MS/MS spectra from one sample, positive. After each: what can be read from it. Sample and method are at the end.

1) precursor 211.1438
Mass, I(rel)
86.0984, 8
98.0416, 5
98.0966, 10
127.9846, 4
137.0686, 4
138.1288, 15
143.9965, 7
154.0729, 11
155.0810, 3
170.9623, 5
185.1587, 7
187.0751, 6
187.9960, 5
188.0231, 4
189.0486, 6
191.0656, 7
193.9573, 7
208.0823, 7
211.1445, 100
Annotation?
Ion C11H19N2O2+, likely [M+H]+ of C11H18N2O2; structure open. Elutes at 185 s.

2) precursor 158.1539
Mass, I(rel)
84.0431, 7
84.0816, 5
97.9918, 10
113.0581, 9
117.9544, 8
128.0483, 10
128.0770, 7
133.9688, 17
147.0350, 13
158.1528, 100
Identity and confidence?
Ion formula probably C9H20NO+. Elutes at 202 s.

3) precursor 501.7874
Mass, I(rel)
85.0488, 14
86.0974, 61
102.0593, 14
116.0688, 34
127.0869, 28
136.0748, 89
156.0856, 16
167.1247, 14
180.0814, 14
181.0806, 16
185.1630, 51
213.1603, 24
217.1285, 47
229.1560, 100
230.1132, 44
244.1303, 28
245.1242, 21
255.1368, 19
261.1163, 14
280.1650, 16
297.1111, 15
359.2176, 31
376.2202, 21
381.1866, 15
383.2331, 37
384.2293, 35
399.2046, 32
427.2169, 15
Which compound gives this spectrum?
Low-mass fragments fit 127.0869 C6H11N2O+, 86.0974 C5H12N+. No formula scored well. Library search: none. Elutes at 171 s.

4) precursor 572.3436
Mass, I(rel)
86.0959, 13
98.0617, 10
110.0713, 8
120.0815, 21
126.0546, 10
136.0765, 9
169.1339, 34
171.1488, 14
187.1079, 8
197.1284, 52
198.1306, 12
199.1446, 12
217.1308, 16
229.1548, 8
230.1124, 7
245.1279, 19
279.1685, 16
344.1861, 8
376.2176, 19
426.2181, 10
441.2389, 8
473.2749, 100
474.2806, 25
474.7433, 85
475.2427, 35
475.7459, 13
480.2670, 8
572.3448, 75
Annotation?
[M+H]+ of C30H45N5O6; a weak lead is CC(C)CC(NC(=O)C(Cc1ccccc1)NC(=O)C1CCCN1C(=O)C1CCCN1C(=O)C(N)C(C)C)C(=O)O or something close to it. Likely class: Polypeptides. (p = 0.51). Elutes at 166 s.
Peak assignments: 572.3448 C30H46N5O6+ precursor | 473.2749 C25H37N4O5+ | 441.2389 C25H33N2O5+ | 426.2181 C27H28N3O2+ | 376.2176 C15H30N5O6+ | 344.1861 C20H26NO4+ | 279.1685 C15H23N2O3+ | 245.1279 C14H17N2O2+ | 230.1124 C9H16N3O4+ | 229.1548 C11H21N2O3+ | 199.1446 C10H19N2O2+ | 197.1284 C10H17N2O2+ | 187.1079 C8H15N2O3+ | 171.1488 C9H19N2O+ | 169.1339 C9H17N2O+ | 136.0765 C8H10NO+ | 126.0546 C6H8NO2+ | 120.0815 C8H10N+ | 110.0713 C5H8N3+ | 86.0959 C5H12N+
Candidates for C30H45N5O6 [M+H]+, with the chance of each: CC(C)CC(NC(=O)C(Cc1ccccc1)NC(=O)C1CCCN1C(=O)C1CCCN1C(=O)C(N)C(C)C)C(=O)O: 18% | CCC(C)C(NC(=O)C(Cc1ccccc1)NC(=O)C1CCCN1C(=O)C1CCCN1C(=O)C(N)C(C)C)C(=O)O (in silico): 3% | not listed: 79%

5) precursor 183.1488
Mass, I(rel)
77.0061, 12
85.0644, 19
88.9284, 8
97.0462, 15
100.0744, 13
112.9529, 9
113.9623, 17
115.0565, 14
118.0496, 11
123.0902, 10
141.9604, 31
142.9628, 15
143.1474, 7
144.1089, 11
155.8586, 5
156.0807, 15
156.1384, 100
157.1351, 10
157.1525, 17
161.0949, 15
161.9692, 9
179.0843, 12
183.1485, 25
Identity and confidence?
Ion formula probably C10H19N2O+. Much of the strong signal is not assigned to this ion. Elutes at 167 s.

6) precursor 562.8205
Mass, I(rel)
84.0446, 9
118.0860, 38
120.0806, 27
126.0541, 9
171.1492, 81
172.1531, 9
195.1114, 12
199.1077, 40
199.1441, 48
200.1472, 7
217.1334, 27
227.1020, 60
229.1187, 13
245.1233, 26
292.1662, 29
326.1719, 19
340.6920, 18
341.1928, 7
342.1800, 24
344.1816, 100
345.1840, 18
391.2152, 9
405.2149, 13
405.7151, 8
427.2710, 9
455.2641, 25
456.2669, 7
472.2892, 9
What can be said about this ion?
Low-mass fragments fit 120.0806 C8H10N+, 118.0860 C5H12NO2+, 84.0446 C4H6NO+. No formula scored well. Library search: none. Elutes at 168 s.

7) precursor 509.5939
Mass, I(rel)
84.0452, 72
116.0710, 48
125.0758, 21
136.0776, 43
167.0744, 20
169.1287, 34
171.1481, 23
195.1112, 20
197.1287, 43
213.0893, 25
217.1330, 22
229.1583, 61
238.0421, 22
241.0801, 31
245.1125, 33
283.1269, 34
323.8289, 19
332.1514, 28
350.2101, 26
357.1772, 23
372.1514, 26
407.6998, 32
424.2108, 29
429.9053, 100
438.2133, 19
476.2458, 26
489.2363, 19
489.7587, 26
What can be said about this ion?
Low-mass fragments fit 116.0710 C5H10NO2+, 84.0452 C4H6NO+. No formula scored well. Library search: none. Elutes at 172 s.

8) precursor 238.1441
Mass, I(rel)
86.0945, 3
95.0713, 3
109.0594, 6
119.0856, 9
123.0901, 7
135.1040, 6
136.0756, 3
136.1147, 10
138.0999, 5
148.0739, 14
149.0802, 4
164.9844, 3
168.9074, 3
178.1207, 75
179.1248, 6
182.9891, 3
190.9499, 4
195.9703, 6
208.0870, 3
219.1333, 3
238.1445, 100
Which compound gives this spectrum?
Ion C13H20NO3+, likely [M+H]+ of C13H19NO3; structure open. This scan alone may not settle the call. (p = 0.82). Elutes at 206 s.
Peak assignments: 238.1445 C13H20NO3+ precursor | 178.1207 C11H16NO+ | 119.0856 C9H11+

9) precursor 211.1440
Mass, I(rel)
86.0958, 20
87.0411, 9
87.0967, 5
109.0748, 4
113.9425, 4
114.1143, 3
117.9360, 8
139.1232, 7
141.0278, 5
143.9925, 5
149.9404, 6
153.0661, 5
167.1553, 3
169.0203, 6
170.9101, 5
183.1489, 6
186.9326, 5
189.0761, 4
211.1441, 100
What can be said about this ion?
Ion C11H19N2O2+, likely [M+H]+ of C11H18N2O2; structure open. Elutes at 210 s.

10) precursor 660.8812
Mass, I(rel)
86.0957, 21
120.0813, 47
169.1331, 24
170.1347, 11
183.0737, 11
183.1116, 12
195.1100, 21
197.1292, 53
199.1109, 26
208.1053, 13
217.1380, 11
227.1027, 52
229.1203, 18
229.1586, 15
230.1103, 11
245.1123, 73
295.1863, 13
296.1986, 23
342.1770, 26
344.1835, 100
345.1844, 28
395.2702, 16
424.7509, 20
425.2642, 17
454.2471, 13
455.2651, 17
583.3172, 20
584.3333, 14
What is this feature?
Low-mass fragments fit 120.0813 C8H10N+, 86.0957 C5H12N+. No formula scored well. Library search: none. Elutes at 174 s.

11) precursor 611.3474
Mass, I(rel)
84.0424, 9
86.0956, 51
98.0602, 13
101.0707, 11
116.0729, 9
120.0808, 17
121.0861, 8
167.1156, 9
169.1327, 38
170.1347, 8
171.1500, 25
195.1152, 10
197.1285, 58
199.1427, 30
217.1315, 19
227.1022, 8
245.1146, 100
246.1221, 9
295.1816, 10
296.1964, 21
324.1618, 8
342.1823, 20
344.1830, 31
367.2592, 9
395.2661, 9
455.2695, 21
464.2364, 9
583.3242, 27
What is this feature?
Low-mass fragments fit 120.0808 C8H10N+, 101.0707 C4H9N2O+, 86.0956 C5H12N+. No formula scored well. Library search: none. Elutes at 170 s.

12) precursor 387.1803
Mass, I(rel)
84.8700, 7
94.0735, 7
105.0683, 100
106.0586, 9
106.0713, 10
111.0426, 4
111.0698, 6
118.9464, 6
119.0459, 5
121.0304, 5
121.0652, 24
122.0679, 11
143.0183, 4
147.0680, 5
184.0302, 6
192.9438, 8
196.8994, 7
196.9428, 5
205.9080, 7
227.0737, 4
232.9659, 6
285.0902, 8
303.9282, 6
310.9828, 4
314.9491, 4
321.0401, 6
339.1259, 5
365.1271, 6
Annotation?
Ion formula probably C22H27O6+. Much of the strong signal is not assigned to this ion. Elutes at 215 s.

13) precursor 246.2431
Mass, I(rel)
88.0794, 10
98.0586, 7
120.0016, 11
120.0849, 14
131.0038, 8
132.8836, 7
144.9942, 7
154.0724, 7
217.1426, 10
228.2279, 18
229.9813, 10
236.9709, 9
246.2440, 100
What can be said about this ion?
Ion formula probably C14H32NO2+. Elutes at 181 s.

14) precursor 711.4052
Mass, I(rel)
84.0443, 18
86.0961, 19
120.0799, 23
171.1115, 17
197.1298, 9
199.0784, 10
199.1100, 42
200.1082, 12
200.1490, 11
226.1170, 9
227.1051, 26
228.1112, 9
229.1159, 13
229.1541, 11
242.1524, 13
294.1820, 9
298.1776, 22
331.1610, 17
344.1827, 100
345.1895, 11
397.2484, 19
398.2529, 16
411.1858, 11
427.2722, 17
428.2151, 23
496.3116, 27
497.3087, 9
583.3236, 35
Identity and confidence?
Low-mass fragments fit 86.0961 C5H12N+, 84.0443 C4H6NO+. No formula scored well. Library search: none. Elutes at 172 s.

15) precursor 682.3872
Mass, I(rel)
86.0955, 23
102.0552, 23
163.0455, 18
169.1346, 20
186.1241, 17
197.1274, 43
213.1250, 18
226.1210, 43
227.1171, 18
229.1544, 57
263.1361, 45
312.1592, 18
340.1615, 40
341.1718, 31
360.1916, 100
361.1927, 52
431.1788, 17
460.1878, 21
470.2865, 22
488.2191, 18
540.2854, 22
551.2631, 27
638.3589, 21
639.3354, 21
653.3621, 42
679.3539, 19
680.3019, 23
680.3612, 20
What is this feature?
Low-mass fragments fit 102.0552 C4H8NO2+, 86.0955 C5H12N+. No formula scored well. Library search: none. Elutes at 174 s.

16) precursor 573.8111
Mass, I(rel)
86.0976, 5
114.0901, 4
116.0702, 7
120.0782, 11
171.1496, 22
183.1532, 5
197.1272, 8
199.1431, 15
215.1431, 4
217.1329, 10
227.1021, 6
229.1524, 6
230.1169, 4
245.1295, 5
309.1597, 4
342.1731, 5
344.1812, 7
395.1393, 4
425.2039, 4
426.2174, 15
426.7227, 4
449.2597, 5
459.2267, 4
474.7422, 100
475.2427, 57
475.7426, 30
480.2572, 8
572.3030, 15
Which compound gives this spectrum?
Low-mass fragments fit 171.1496 C9H19N2O+, 116.0702 C5H10NO2+. No formula scored well. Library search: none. Elutes at 168 s.

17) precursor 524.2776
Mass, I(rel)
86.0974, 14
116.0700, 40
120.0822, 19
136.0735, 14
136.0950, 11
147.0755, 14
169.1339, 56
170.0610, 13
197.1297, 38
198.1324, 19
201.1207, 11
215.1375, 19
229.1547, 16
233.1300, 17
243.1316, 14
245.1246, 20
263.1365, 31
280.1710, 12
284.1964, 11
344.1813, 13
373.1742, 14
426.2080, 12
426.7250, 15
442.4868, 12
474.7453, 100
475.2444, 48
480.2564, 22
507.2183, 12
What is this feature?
Low-mass fragments fit 169.1339 C9H17N2O+, 147.0755 C5H11N2O3+, 116.0700 C5H10NO2+, 86.0974 C5H12N+. No formula scored well. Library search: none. Elutes at 166 s.

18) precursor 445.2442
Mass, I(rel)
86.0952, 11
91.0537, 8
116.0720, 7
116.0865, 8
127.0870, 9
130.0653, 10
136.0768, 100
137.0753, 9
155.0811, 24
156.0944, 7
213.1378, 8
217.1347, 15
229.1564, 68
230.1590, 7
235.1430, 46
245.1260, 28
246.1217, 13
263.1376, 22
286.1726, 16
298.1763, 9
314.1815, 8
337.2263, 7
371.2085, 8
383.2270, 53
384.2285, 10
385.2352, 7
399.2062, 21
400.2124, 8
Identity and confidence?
Low-mass fragments fit 130.0653 C9H8N+, 127.0870 C6H11N2O+, 91.0537 C7H7+, 86.0952 C5H12N+. No formula scored well. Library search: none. Elutes at 169 s.

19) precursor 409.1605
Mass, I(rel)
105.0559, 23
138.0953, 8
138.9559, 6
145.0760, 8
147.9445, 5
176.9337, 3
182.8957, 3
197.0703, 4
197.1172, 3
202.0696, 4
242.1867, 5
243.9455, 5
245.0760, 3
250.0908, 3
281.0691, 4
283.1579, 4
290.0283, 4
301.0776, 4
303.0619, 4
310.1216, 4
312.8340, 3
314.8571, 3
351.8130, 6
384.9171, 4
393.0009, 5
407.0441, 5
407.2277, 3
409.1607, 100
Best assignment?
Ion formula probably C22H26NaO6+. This scan alone may not settle the call. Elutes at 211 s.

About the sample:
Organism listed for the study: Homo sapiens
Acquired on: maXis
Sample metadata: extract: SPE, 100% methanol elution; setting: aerobic; material: culture supernatant; method: C18 reverse phase, positive ESI, maXis Impact HD; strain: Streptococcus anginosus F0211; medium: brain heart infusion broth
Project: HMP cultures full set
Keywords: bacteria, cultures, gut
